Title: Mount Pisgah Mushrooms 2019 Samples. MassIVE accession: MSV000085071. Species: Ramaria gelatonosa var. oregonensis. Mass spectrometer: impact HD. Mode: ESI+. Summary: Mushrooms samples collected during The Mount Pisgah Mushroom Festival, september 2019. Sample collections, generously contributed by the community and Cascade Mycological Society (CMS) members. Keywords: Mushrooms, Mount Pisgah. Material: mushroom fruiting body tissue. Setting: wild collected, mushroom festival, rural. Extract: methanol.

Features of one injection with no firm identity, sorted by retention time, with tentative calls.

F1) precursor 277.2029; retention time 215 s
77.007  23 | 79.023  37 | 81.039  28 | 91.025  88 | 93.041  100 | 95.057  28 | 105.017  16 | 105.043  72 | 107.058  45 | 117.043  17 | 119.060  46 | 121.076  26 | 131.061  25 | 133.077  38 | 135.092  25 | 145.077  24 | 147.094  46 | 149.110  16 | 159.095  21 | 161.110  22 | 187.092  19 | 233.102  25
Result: Low-mass fragments fit 135.092 C8H11N2+, 121.076 C7H9N2+, 119.060 C7H7N2+.

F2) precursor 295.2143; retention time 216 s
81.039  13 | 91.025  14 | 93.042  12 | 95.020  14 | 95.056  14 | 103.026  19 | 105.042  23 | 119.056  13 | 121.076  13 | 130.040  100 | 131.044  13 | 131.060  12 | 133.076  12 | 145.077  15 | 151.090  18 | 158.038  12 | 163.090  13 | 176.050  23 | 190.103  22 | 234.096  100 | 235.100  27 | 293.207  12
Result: Low-mass fragments fit 133.076 C8H9N2+, 131.060 C8H7N2+, 121.076 C7H9N2+.

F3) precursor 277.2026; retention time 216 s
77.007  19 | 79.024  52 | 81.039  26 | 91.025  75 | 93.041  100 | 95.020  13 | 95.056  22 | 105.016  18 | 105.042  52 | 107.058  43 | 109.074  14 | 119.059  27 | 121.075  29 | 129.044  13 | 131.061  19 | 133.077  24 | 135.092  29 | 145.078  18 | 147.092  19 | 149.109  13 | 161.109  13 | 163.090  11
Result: Low-mass fragments fit 135.092 C8H11N2+, 119.059 C7H7N2+.

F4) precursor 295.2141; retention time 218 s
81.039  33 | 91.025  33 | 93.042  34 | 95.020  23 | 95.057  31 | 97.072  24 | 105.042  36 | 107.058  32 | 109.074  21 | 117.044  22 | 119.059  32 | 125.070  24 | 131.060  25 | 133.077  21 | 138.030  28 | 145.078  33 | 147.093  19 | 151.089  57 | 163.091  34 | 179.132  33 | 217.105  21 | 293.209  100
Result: Low-mass fragments fit 131.060 C8H7N2+.

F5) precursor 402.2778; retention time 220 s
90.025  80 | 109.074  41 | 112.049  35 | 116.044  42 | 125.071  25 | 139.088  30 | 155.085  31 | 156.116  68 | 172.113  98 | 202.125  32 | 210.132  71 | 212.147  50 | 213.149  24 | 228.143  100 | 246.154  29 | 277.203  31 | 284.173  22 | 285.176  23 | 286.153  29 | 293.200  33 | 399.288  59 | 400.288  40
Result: Low-mass fragments fit 172.113 C12H14N+.

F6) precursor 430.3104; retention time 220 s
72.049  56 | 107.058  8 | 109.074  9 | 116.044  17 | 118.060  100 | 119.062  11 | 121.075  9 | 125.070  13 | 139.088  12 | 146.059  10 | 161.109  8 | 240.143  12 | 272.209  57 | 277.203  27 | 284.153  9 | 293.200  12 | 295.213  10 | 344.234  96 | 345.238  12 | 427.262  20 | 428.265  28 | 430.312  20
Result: Low-mass fragments fit 121.075 C7H9N2+.

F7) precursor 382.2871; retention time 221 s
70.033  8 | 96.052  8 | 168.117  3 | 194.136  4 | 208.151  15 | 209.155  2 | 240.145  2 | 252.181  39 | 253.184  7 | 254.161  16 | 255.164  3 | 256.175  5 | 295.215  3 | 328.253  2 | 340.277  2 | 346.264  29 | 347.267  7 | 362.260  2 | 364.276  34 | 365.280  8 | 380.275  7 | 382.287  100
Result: Mass differences fit H2O to 364.276, 2 H2O to 346.264.

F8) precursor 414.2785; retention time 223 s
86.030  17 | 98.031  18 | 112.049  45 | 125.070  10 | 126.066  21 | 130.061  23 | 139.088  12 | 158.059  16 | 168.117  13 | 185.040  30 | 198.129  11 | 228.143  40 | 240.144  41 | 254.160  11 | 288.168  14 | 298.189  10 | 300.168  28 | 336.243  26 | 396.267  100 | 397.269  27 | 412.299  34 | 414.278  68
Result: Mass differences fit H2O to 396.267. Low-mass fragments fit 126.066 C5H8N3O+.

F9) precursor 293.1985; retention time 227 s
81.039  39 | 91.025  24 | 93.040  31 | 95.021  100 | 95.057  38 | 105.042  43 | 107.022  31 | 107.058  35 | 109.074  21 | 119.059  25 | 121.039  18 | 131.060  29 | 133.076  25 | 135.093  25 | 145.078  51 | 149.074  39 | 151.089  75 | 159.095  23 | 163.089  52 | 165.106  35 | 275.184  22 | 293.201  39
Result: Low-mass fragments fit 133.076 C8H9N2+, 131.060 C8H7N2+.

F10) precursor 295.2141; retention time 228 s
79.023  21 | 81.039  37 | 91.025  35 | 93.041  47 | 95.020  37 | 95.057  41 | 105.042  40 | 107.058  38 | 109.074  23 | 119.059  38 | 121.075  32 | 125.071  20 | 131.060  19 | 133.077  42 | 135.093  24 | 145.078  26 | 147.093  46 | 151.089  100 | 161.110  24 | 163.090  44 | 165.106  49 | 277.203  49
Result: Mass differences fit H2O to 277.203. Low-mass fragments fit 131.060 C8H7N2+, 125.071 C6H9N2O+.

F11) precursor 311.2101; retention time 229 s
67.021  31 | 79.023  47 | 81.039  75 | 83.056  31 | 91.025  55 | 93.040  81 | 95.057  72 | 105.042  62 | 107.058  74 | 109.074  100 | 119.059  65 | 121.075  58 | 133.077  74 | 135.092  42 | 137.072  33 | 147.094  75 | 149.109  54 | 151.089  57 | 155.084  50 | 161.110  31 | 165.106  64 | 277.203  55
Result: Low-mass fragments fit 135.092 C8H11N2+, 121.075 C7H9N2+.

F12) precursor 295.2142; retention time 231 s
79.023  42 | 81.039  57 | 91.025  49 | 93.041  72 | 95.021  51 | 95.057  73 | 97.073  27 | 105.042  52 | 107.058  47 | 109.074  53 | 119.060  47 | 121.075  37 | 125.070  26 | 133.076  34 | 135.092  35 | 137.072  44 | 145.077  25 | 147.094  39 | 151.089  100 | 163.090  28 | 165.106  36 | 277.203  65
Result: Mass differences fit H2O to 277.203. Low-mass fragments fit 133.076 C8H9N2+, 121.075 C7H9N2+, 119.060 C7H7N2+.

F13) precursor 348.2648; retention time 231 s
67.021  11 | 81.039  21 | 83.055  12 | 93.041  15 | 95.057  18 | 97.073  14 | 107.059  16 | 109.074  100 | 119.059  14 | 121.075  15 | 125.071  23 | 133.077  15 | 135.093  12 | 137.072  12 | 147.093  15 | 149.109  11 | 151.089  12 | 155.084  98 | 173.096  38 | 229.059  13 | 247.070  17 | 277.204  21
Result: Tentative composition C20H34N3O2+. This ion alone may not settle the call.

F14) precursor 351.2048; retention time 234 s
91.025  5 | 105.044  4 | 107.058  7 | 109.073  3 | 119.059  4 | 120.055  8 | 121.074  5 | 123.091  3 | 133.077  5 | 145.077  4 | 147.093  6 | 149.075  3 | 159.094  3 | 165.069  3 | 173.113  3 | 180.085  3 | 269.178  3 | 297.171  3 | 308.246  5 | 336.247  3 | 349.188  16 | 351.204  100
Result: Mass differences fit 3 H2O to 297.171. Low-mass fragments fit 123.091 C7H11N2+, 120.055 C6H6N3+, 105.044 C6H5N2+.

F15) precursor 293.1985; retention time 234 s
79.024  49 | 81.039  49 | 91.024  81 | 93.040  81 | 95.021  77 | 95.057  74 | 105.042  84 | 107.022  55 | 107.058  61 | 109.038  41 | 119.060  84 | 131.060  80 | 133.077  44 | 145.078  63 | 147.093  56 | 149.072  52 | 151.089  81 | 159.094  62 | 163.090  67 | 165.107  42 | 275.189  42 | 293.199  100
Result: Low-mass fragments fit 131.060 C8H7N2+, 119.060 C7H7N2+.

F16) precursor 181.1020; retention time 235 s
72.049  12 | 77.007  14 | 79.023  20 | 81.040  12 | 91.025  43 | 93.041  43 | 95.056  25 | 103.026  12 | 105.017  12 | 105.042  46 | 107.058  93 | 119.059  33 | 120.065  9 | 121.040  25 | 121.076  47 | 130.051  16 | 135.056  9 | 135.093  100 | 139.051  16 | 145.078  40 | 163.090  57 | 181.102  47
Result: Mass differences fit H2O to 163.090.

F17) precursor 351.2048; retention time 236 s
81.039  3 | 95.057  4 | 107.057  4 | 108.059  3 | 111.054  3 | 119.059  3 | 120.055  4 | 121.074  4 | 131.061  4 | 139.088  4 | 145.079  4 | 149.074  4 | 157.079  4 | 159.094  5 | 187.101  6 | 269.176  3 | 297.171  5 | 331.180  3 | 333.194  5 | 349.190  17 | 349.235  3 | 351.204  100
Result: Mass differences fit H2O to 333.194, 3 H2O to 297.171. Low-mass fragments fit 131.061 C8H7N2+, 120.055 C6H6N3+.

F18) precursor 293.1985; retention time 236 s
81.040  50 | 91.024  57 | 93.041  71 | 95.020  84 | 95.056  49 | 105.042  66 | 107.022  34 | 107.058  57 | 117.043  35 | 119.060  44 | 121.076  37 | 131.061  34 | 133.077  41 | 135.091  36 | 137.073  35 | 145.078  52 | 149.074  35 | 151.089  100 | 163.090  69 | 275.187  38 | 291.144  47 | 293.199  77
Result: Mass differences fit H2O to 275.187. Low-mass fragments fit 135.091 C8H11N2+, 131.061 C8H7N2+, 121.076 C7H9N2+, 119.060 C7H7N2+.

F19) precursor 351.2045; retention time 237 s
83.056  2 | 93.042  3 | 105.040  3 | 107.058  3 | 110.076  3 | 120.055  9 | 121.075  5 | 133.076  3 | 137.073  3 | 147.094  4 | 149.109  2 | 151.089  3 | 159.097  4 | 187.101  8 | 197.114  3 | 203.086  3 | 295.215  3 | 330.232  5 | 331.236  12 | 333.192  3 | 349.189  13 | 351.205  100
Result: Mass differences fit H2O to 333.192. Low-mass fragments fit 133.076 C8H9N2+, 121.075 C7H9N2+.

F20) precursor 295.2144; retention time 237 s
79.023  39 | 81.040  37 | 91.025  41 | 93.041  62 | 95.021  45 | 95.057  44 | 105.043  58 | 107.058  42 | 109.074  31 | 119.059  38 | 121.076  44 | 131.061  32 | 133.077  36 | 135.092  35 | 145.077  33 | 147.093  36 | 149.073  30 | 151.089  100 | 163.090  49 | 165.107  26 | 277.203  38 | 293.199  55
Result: Mass differences fit H2O to 277.203. Low-mass fragments fit 131.061 C8H7N2+, 121.076 C7H9N2+.

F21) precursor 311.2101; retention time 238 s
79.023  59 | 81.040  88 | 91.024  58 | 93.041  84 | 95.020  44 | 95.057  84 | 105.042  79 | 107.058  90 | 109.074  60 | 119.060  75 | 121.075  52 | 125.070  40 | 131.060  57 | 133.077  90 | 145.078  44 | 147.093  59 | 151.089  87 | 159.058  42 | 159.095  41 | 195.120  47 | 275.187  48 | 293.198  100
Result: Mass differences fit H2O to 293.198. Low-mass fragments fit 133.077 C8H9N2+, 131.060 C8H7N2+, 121.075 C7H9N2+, 119.060 C7H7N2+.

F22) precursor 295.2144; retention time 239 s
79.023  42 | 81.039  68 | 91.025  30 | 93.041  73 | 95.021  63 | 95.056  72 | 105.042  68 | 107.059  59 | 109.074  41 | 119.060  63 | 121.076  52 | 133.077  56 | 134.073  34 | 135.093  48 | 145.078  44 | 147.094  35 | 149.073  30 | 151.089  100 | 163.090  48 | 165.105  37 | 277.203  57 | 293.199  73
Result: Mass differences fit H2O to 277.203. Low-mass fragments fit 121.076 C7H9N2+, 119.060 C7H7N2+.
